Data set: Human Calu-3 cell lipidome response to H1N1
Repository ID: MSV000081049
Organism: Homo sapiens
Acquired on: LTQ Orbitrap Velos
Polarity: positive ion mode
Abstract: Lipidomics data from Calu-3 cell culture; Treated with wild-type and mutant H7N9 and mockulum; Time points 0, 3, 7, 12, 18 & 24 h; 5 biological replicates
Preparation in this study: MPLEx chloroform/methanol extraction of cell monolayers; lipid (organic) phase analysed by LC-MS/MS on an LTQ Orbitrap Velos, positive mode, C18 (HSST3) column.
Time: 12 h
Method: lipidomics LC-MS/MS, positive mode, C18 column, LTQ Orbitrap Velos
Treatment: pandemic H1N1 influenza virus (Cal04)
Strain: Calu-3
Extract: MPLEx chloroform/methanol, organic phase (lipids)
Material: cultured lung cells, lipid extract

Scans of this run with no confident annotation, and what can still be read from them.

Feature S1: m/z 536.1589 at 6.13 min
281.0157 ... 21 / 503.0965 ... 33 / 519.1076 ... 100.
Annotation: Reads as siloxane background ion. A better scan would help confirm this.

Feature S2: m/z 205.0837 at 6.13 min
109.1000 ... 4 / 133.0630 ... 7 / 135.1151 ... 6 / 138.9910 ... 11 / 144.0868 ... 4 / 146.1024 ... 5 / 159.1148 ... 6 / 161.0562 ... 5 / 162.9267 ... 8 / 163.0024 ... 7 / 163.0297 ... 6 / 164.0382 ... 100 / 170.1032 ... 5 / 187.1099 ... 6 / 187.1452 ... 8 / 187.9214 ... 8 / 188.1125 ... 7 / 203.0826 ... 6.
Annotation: Low-mass fragments fit 133.0630 C9H9O+.

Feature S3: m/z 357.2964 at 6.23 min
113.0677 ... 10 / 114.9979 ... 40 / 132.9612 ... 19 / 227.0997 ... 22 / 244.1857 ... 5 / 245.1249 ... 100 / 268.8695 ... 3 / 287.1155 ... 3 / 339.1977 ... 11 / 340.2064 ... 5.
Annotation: Ion formula C21H41O4+; adduct and structure open. A better scan would help confirm this. Much of the strong signal is not assigned to this ion.

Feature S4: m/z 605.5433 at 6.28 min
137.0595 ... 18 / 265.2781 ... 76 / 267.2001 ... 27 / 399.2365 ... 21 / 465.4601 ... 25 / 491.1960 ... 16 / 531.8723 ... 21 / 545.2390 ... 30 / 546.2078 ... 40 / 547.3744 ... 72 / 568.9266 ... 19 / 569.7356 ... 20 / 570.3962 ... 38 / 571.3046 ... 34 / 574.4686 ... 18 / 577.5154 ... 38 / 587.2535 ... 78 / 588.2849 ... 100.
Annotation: Ion formula C39H73O4+; adduct and structure open. A better scan would help confirm this. Much of the strong signal is not assigned to this ion.

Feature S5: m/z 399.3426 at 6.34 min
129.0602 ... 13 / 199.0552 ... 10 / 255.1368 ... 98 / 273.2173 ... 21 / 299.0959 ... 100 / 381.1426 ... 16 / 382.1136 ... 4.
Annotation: Ion formula C24H47O4+; adduct and structure open. A better scan would help confirm this. Much of the strong signal is not assigned to this ion.

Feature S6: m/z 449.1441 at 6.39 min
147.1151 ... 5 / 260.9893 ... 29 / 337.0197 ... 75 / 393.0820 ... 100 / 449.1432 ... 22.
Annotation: Precursor loses C4H8 to 393.0820. Ion C19H31O8P2+, likely [M+H]+ of C19H30O8P2; structure open.
Possible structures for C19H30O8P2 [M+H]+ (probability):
CC(C)(C)c1ccc(OP2(=O)OCC3(COP(=O)(O)OC3)CO2)c(C(C)(C)C)c1 (32%)
other (68%)

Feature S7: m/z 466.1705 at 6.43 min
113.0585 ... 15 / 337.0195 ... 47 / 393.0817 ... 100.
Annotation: Ion formula probably C19H34NO8P2+. Another ion of the same compound would help confirm this.

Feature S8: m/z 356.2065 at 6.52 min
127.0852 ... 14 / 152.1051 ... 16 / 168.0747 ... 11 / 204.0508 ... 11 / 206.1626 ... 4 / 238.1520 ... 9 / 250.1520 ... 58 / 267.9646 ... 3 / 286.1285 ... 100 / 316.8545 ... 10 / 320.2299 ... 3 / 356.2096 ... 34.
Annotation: Low-mass fragments fit 168.0747 C7H10N3O2+, 152.1051 C9H14NO+, 127.0852 C6H11N2O+. Candidate ion formulas, none certain: C17H31N3O3P+ (score 0.18, explains 78%).

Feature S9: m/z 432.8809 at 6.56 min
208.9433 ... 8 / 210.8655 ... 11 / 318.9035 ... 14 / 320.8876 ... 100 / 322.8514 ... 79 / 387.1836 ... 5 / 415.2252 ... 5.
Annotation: Reads as inorganic or metal-containing ion. A better scan would help confirm this.

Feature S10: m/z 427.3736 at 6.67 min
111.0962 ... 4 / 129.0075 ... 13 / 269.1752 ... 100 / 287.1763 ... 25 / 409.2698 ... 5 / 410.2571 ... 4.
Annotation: Ion formula C26H51O4+; adduct and structure open. A better scan would help confirm this. Much of the strong signal is not assigned to this ion.

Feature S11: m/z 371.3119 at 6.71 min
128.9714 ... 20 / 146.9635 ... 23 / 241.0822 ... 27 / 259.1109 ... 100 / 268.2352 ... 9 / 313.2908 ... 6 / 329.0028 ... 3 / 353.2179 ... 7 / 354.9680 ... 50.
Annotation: Ion formula C22H43O4+; adduct and structure open. A better scan would help confirm this. Much of the strong signal is not assigned to this ion.

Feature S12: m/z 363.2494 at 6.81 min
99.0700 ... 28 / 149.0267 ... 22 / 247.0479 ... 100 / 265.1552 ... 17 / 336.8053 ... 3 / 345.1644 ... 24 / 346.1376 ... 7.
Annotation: Ion formula probably C22H35O4+. Much of the strong signal is not assigned to this ion.

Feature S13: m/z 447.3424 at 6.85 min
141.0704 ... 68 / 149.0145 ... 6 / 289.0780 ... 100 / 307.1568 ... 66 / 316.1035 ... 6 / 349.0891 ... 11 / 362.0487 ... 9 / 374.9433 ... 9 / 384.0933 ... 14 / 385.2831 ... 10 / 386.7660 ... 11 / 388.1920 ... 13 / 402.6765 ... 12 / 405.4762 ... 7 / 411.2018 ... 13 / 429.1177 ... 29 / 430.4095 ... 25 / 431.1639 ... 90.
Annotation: Ion formula probably C28H47O4+. Much of the strong signal is not assigned to this ion.

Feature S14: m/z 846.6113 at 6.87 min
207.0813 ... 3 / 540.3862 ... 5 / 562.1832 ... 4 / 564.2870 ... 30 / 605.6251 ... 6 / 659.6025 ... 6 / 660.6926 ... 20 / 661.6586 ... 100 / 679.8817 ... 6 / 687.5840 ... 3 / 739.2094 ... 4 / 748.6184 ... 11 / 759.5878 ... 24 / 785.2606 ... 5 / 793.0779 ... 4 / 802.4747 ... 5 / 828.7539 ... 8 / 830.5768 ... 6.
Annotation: Tentatively the lipid PS 40:1 (C46H88NO10P, [M+H]+). A better scan would help confirm this.

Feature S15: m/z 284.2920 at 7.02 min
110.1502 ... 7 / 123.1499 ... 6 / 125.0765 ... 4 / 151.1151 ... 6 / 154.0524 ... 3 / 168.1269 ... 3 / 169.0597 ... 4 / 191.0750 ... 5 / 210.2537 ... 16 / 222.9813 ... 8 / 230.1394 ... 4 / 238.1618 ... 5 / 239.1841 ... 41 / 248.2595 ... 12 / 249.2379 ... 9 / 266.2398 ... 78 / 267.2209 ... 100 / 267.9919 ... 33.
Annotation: Ion formula probably C18H38NO+. Much of the strong signal is not assigned to this ion.

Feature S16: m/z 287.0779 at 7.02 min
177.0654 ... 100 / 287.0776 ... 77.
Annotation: Ion formula probably C9H21O6P2+.
Possible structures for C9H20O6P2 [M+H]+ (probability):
CCC1(COP(C)(=O)OC)COP(C)(=O)OC1 (29%)
other (71%)

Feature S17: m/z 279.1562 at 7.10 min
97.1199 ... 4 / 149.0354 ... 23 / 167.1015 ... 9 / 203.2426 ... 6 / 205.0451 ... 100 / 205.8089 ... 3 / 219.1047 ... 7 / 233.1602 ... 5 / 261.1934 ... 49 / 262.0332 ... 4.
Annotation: Ion formula probably C16H23O4+. A better scan would help confirm this. Much of the strong signal is not assigned to this ion.

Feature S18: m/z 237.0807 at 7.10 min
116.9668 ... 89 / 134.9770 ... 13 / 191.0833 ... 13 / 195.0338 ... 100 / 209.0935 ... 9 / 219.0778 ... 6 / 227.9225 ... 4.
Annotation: Likely calcium adduct ion: CaC8H21O3S+.

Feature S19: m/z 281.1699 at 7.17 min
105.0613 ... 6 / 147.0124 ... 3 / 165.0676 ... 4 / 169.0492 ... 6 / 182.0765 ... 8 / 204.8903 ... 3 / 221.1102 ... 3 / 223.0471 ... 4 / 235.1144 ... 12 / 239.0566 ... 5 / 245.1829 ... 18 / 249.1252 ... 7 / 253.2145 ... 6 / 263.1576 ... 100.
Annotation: Ion formula probably C14H26NaO4+.

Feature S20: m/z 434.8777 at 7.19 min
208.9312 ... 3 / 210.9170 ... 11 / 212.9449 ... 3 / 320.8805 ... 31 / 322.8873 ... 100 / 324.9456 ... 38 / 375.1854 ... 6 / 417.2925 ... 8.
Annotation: Reads as inorganic or metal-containing ion.

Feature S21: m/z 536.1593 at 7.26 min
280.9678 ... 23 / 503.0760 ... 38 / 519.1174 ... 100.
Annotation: Reads as siloxane background ion. A better scan would help confirm this.

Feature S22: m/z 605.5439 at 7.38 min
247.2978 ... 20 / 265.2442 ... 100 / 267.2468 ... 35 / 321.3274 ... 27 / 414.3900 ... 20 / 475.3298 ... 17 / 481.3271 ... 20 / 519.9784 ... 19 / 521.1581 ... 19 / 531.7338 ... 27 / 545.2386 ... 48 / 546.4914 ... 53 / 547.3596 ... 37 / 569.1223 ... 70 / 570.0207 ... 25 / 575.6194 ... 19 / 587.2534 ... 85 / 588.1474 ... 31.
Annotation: Ion formula C39H73O4+; adduct and structure open. A better scan would help confirm this. Much of the strong signal is not assigned to this ion.

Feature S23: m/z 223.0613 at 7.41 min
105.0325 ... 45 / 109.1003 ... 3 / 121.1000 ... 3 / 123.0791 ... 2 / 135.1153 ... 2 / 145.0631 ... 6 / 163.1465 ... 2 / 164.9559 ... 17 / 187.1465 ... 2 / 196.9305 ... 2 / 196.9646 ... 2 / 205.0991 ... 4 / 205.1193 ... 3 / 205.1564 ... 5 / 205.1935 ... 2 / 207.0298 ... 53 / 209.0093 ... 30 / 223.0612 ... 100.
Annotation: Not annotated.

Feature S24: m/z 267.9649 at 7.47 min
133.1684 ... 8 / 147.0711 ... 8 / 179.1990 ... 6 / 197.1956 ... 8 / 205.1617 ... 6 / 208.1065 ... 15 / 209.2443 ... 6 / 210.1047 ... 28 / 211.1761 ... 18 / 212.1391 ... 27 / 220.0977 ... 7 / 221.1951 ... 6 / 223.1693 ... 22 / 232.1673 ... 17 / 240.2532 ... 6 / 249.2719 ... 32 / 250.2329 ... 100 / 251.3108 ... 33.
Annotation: Reads as inorganic or metal-containing ion. A better scan would help confirm this.

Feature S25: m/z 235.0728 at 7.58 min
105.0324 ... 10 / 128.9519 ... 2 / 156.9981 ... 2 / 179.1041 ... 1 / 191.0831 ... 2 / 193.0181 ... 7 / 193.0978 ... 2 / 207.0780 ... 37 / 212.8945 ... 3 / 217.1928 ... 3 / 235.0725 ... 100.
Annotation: Precursor loses CO to 207.0780. Ion formula probably C16H11O2+.
